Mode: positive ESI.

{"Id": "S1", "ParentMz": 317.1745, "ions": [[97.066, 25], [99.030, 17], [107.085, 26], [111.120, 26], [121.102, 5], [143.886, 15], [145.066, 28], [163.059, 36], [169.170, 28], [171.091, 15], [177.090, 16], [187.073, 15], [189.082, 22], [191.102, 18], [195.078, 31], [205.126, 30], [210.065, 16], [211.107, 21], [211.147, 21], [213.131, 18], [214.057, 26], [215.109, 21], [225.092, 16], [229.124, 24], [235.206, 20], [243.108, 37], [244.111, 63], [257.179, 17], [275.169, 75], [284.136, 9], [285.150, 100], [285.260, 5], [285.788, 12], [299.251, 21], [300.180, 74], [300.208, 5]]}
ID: Ion formula probably C19H25O4+. May be an in-source fragment. Some main peaks are unassigned, so the spectrum may be mixed. Retention time: 5.2 min.

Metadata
Sample origin: Rosmarinus officinalis
Mass spectrometer: Maxis II qTOF
Study design: 3D molecular cartography of a rosemary plant, mapping metabolite distribution across plant zones and organs (leaf, stem, flower). Samples were taken from numbered zones of one plant, with solvent blanks included.
Setting: plant zone 3
Material: leaf
Method: Maxis II qTOF
Data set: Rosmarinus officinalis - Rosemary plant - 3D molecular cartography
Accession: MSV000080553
